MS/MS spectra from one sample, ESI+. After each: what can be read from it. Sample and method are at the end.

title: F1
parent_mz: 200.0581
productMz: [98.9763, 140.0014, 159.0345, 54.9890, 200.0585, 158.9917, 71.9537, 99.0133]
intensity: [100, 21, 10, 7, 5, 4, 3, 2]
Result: Likely calcium adduct ion: CaC7H14NO3+. Observed at 6 s.

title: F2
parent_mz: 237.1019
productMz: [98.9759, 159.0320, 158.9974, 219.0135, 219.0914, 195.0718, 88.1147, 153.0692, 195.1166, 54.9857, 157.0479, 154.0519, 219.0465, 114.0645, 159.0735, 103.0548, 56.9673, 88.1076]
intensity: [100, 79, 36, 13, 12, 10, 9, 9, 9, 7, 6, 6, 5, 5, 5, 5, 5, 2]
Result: Reads as metal adduct ion. Observed at 6 s.

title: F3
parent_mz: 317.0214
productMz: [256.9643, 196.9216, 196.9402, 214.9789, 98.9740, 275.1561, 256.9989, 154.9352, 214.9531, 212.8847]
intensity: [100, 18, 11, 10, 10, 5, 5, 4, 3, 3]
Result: Reads as inorganic or metal-containing ion. Observed at 6 s.

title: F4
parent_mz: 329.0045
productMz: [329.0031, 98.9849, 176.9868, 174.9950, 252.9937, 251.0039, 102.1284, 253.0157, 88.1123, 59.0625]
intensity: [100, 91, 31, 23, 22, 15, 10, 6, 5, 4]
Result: Tentative composition C9H19Cl3O4P+. What was isolated is the M+2 isotope of that ion. Observed at 7 s.

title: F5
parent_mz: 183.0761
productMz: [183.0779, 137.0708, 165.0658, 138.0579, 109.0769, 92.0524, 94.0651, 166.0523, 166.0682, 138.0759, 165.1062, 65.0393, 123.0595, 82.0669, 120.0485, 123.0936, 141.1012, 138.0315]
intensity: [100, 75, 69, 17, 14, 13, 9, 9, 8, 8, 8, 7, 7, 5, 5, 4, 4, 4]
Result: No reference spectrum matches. Candidate ion formulas, none certain: C8H11N2O3+ 0.95. The first would be C8H10N2O3 as [M+H]+. Assuming C8H11N2O3+: fragment formulas: 165.0658 C8H9N2O2+, 137.0708 C7H9N2O+, 109.0769 C6H9N2+, 94.0651 C6H8N+, 65.0393 C5H5+. Precursor loses H2O to 165.0658, CH2O2 to 137.0708, C2H2O3 to 109.0769. Observed at 20 s.

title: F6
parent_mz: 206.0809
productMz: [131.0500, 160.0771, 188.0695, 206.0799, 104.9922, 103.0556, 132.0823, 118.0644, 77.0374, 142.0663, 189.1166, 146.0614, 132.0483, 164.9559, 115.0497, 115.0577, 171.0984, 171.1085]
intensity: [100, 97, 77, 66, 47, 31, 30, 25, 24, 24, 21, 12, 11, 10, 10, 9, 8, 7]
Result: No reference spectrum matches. Formula: undetermined. Precursor loses C2H5NO2 to 131.0500, C5H7NO3 to 77.0374. Fragments with one fitting formula: 142.0663 C10H8N+, 132.0823 C9H10N+, 103.0556 C8H7+. Observed at 21 s.

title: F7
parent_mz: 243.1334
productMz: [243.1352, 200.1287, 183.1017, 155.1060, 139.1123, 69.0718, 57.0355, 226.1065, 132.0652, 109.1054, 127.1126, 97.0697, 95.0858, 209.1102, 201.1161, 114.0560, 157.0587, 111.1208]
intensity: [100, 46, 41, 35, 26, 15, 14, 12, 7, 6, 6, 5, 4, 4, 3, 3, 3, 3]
assignment: ["C11H19N2O4+ (precursor)", "C10H18NO3+ (HNCO lost)", "C10H15O3+ (CH4N2O lost)", null, "C9H15O+", null, null, null, "C5H10NO3+", null, "C8H15O+", null, "C7H11+", null, null, "C5H8NO2+", null, null]
Result: Likely formula C11H18N2O4 ([M+H]+, ion C11H19N2O4+). Observed at 26 s.
Candidates for C11H18N2O4 [M+H]+, with the chance of each: 5-(2-hydroxyethyl)-5-pentyl-1,3-diazinane-2,4,6-trione, CCCCCC1(CCO)C(=O)NC(=O)NC1=O, p=0.11 | CC(C)CCC1(CCO)C(=O)NC(=O)NC1=O, p=0.09 | 3'-Hydroxypentobarbital, CCC1(C(C)CC(C)O)C(=O)NC(=O)NC1=O, p=0.07 | 5-ethyl-5-(5-hydroxypentan-2-yl)-1,3-diazinane-2,4,6-trione, CCC1(C(C)CCCO)C(=O)NC(=O)NC1=O, p=0.06 | not listed, p=0.67

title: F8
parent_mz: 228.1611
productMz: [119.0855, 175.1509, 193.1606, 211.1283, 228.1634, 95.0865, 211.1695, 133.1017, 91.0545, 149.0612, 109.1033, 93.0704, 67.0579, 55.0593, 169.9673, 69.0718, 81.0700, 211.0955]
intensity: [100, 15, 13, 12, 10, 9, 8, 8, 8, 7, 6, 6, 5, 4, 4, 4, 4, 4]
assignment: ["C9H11+", null, null, null, null, "C7H11+", null, "C10H13+ (C2H9NO3 lost)", "C7H7+", null, null, "C7H9+", null, null, null, null, "C6H9+", null]
Result: Tentative composition C12H22NO3+. Observed at 28 s.

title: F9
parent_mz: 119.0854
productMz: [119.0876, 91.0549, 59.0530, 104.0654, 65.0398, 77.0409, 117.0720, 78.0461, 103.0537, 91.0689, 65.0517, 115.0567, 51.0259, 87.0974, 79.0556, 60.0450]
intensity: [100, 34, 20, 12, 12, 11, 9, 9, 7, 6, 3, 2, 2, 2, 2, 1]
assignment: [null, "C7H7+ (C2H4 lost)", null, null, "C5H5+ (C4H6 lost)", null, null, "C6H6+•", "C8H7+ (CH4 lost)", null, null, null, null, null, "C6H7+ (C3H4 lost)", null]
Result: Tentative composition C9H11+. May be an in-source fragment. Observed at 31 s.

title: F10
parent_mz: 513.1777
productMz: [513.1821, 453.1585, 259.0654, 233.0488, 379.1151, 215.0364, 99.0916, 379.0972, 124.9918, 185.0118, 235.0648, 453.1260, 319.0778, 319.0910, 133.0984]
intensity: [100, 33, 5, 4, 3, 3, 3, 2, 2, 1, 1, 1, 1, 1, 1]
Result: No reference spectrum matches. Formula: undetermined. Precursor loses C2H4O2 to 453.1585. Fragments with one fitting formula: 99.0916 C5H11N2+. Observed at 35 s.

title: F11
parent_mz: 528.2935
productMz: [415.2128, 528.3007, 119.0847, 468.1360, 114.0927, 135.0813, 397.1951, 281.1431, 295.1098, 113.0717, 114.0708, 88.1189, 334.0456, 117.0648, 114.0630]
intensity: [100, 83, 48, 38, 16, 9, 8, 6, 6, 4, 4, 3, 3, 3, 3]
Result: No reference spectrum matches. Formula: undetermined. Fragments with one fitting formula: 135.0813 C9H11O+, 114.0927 C6H12NO+. Observed at 35 s.

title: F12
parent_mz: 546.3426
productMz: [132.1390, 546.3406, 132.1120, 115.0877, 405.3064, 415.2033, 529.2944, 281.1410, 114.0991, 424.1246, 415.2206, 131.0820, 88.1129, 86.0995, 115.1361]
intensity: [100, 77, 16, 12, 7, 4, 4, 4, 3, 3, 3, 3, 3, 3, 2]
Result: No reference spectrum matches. Formula: undetermined. Fragments with one fitting formula: 132.1390 C7H18NO+, 115.0877 C5H11N2O+. Observed at 35 s.

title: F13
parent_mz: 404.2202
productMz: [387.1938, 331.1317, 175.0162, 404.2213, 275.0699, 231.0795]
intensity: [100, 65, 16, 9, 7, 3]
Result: Reads as metal adduct ion. Observed at 45 s.

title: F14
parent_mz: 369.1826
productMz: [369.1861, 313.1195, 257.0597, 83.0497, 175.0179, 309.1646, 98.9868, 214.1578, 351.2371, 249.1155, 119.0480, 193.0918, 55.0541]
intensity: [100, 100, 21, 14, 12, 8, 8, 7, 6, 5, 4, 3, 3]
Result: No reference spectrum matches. Candidate ion formulas, none certain: C19H30O5P+ 0.47. Precursor loses C4H8 to 313.1195. Observed at 46 s.

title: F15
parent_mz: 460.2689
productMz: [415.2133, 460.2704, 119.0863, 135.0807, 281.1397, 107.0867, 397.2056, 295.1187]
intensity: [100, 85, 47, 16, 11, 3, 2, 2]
assignment: ["C24H31O6+ (C2H7N lost)", "C26H38NO6+ (precursor)", "C9H11+", "C9H11O+", "C15H21O5+", null, null, null]
Result: Tentative composition C26H38NO6+. Observed at 50 s.

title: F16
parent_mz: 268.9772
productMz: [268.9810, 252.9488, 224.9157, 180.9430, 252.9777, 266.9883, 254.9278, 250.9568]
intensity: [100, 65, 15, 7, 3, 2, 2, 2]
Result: Reads as inorganic or metal-containing ion. Observed at 52 s.

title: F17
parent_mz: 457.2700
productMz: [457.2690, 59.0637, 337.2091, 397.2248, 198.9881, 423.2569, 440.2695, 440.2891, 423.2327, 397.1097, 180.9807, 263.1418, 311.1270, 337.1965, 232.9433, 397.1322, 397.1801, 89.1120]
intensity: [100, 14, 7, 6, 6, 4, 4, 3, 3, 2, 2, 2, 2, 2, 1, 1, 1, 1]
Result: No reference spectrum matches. Formula: undetermined. Observed at 55 s.

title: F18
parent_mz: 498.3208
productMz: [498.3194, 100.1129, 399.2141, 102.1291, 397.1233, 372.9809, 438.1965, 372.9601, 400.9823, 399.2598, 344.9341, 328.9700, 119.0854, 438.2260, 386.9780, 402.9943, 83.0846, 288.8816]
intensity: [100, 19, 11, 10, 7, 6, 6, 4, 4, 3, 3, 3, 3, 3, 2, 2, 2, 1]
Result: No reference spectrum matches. Formula: undetermined. Fragments with one fitting formula: 119.0854 C9H11+, 102.1291 C6H16N+, 100.1129 C6H14N+. Observed at 55 s.

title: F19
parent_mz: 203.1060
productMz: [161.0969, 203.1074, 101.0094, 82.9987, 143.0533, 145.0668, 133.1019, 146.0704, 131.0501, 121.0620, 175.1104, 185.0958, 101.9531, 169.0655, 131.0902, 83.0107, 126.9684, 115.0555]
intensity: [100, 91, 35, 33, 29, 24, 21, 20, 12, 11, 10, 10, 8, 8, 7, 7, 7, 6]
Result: Tentative composition C13H15O2+. Observed at 56 s.

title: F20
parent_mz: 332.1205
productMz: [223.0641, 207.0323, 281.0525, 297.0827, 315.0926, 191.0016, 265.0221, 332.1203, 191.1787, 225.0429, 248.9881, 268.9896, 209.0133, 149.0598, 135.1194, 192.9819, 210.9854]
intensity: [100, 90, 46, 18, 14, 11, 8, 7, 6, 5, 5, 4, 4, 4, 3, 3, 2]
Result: Reads as siloxane background ion. Observed at 57 s.

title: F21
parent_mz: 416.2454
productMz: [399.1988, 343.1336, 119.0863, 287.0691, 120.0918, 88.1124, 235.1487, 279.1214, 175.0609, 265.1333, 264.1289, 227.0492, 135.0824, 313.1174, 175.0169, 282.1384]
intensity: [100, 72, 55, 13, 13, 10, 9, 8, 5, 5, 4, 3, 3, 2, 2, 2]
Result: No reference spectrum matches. Formula: undetermined. Fragments with one fitting formula: 119.0863 C9H11+, 88.1124 C5H14N+. Observed at 58 s.

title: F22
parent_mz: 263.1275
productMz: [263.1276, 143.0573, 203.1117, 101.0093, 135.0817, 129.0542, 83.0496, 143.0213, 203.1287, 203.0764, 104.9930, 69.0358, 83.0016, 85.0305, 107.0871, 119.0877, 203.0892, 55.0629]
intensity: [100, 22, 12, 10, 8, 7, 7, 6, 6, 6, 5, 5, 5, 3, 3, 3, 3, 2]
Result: Tentative composition C15H19O4+. The call may need more than this one scan. Observed at 67 s.

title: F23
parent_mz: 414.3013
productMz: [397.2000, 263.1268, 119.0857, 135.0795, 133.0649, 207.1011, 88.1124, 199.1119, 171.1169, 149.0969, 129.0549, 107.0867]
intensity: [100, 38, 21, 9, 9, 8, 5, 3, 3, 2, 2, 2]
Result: Tentative composition C26H40NO3+. Some main peaks are unassigned, so the spectrum may be mixed. Observed at 70 s.

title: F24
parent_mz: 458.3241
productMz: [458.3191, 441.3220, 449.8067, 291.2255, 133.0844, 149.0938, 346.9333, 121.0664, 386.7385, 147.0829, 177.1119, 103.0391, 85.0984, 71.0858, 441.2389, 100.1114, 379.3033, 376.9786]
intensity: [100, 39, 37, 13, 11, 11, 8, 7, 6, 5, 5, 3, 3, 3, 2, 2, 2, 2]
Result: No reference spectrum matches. Formula: undetermined. Fragments with one fitting formula: 121.0664 C8H9O+, 103.0391 C4H7O3+, 71.0858 C5H11+. Observed at 70 s.

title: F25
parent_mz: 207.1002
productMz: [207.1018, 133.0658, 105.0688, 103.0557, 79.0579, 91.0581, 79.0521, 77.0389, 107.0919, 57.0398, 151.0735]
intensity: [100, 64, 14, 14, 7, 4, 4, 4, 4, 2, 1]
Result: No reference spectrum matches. Formula: undetermined. Fragments with one fitting formula: 77.0389 C6H5+. Observed at 72 s.

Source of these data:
Run type: pooled QC
Dataset: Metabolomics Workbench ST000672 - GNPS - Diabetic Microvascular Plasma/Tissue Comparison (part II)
